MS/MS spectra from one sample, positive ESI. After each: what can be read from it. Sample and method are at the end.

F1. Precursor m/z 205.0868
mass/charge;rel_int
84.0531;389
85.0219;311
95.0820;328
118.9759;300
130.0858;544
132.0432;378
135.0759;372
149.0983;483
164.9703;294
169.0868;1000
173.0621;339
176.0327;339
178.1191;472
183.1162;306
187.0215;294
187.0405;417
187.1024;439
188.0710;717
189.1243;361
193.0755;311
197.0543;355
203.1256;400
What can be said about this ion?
No confident match or formula. Elutes at 1.3 min.

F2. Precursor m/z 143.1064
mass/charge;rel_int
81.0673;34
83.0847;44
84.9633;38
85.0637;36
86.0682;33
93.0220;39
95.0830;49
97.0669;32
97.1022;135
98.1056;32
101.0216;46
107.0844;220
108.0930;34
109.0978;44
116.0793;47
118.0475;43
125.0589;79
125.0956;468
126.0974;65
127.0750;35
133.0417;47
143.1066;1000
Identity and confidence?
Ion formula C8H15O2+; adduct and structure open. This scan alone may not settle the call. Elutes at 1.4 min.
Candidates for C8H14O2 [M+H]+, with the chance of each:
  CCCC1CCCC(=O)O1, p=0.21
  4,6-dimethyloxepan-2-one, CC1COC(=O)CC(C)C1, p=0.08
  gamma-Octanolactone, CCCCC1CCC(=O)O1, p=0.05
  7-ethyloxepan-2-one, CCC1CCCCC(=O)O1, p=0.03
  something else, p=0.63
Peaks:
  83.0847: C6H11+
  97.1022: C7H13+
  125.0956: C8H13O+
  127.0750: C7H11O2+
  143.1066: C8H15O2+ precursor

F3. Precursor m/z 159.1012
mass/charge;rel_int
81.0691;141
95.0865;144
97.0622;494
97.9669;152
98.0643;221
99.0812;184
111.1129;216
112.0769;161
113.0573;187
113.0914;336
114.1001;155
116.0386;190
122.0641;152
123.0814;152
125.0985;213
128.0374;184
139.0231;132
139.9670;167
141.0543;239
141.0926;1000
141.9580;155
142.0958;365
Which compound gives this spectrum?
Ion formula C8H15O3+; adduct and structure open. Much of the strong signal is not assigned to this ion. Elutes at 1.4 min.

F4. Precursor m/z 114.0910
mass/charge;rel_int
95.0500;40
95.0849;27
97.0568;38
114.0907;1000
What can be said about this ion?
Ion formula C6H12NO+; adduct and structure open. This scan alone may not settle the call. Elutes at 1.4 min.

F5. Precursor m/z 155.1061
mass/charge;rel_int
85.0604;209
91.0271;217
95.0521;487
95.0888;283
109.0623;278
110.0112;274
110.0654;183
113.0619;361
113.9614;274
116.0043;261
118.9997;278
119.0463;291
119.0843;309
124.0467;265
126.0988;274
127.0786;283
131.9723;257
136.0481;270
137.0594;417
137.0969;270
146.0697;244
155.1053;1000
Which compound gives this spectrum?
Tentative composition C9H15O2+. Much of the strong signal is not assigned to this ion. Elutes at 1.4 min.

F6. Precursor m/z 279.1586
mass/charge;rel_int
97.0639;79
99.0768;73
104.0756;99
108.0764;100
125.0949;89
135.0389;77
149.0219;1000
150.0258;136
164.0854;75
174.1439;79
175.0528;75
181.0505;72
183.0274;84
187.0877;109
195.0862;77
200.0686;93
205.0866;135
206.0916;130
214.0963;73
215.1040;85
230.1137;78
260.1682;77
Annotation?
Likely formula C16H22O4 ([M+H]+, ion C16H23O4+). Elutes at 1.4 min.

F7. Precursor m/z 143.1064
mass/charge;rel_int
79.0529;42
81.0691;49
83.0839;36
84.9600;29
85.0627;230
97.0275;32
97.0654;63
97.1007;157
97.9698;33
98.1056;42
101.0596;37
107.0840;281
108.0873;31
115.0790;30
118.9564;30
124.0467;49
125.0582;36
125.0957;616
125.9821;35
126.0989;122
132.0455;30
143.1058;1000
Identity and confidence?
Likely formula C8H14O2 ([M+H]+, ion C8H15O2+). Class: Lactones. This scan alone may not settle the call. Elutes at 1.4 min.
Candidates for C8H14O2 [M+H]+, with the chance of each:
  CCCC1CCCC(=O)O1, p=0.26
  gamma-Octanolactone, CCCCC1CCC(=O)O1, p=0.11
  4,6-dimethyloxepan-2-one, CC1COC(=O)CC(C)C1, p=0.09
  something else, p=0.54
Peaks:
  81.0691: C6H9+
  97.0654: C6H9O+
  97.1007: C7H13+
  101.0596: C5H9O2+
  125.0957: C8H13O+
  143.1058: C8H15O2+ precursor

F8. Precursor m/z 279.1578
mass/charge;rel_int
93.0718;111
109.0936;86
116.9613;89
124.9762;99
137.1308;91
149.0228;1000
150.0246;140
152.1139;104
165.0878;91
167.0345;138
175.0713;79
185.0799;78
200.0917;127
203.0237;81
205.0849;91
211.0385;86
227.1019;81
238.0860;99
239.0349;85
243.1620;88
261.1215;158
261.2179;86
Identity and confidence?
Tentative composition C16H23O4+. Class: Benzene and substituted derivatives. Elutes at 1.4 min.
Peaks:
  149.0228: C8H5O3+
  167.0345: C8H7O4+
  185.0799: C9H13O4+
  205.0849: C12H13O3+

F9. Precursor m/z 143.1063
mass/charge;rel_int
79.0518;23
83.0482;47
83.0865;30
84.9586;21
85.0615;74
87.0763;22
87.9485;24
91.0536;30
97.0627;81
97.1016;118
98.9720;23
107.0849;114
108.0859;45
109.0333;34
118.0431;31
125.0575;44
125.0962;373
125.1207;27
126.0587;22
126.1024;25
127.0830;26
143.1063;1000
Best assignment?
Likely formula C8H14O2 ([M+H]+, ion C8H15O2+). This scan alone may not settle the call. Elutes at 1.5 min.
Candidates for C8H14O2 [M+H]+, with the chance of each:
  CCCC1CCCC(=O)O1, p=0.26
  gamma-Octanolactone, CCCCC1CCC(=O)O1, p=0.18
  5-butan-2-yloxolan-2-one, CCC(C)C1CCC(=O)O1, p=0.06
  something else, p=0.50
Peaks:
  83.0482: C5H7O+
  83.0865: C6H11+
  91.0536: C7H7+
  97.1016: C7H13+
  107.0849: C8H11+
  125.0962: C8H13O+
  143.1063: C8H15O2+ precursor

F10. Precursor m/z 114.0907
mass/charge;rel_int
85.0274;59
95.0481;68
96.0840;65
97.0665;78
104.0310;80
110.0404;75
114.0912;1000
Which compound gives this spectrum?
Ion formula C6H12NO+; adduct and structure open. This scan alone may not settle the call. Elutes at 1.5 min.

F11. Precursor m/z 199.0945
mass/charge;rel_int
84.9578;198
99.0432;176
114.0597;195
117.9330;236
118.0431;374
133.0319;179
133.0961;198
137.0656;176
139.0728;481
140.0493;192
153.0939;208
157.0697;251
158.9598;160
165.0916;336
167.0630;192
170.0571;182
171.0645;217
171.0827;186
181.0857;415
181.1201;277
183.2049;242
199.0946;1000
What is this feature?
Ion formula C8H16NaO4+; adduct and structure open. Another ion of the same compound would help confirm this. Much of the strong signal is not assigned to this ion. Elutes at 1.5 min.

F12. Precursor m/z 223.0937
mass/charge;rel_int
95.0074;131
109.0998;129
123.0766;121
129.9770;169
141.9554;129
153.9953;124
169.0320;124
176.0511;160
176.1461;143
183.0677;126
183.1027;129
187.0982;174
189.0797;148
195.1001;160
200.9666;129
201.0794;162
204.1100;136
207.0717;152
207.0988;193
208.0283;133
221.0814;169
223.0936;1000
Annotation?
Tentative composition C10H16NaO4+. Much of the strong signal is not assigned to this ion. Elutes at 1.5 min.

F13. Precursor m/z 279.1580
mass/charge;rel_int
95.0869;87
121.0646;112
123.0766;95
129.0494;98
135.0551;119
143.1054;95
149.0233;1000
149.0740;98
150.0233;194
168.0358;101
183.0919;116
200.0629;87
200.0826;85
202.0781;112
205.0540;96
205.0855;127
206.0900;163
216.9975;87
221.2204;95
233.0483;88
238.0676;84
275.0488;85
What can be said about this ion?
Likely formula C16H22O4 ([M+H]+, ion C16H23O4+). Class: Benzene and substituted derivatives. This scan alone may not settle the call. Elutes at 1.5 min.
Candidates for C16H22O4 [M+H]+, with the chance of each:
  Dibutyl phthalate, CCCCOC(=O)c1ccccc1C(=O)OCCCC, p=0.21
  Butyl isobutyl phthalate, CCCCOC(=O)c1ccccc1C(=O)OCC(C)C, p=0.07
  something else, p=0.72
Peaks:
  121.0646: C8H9O+
  149.0233: C8H5O3+
  205.0855: C12H13O3+

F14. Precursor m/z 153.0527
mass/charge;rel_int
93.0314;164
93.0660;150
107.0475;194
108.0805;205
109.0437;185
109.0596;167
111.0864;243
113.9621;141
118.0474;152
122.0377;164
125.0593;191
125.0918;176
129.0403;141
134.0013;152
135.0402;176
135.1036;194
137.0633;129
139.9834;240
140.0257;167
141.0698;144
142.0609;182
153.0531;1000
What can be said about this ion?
Tentative composition C6H10NaO3+. This scan alone may not settle the call. Elutes at 1.5 min.

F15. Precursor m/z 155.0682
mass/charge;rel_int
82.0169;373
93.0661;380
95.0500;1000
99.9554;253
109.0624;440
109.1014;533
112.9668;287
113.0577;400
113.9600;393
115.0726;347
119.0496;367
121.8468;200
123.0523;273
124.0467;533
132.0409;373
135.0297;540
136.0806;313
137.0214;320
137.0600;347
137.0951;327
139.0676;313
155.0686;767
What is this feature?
Tentative composition C6H12NaO3+. Elutes at 1.5 min.

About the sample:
Listed for the study as a whole: Homo sapiens, environmental samples
MS platform: maXis
Preparation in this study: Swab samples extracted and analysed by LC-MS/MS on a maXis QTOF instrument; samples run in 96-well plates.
Material: house floor surface
Project: Amazon skin and environmental samples
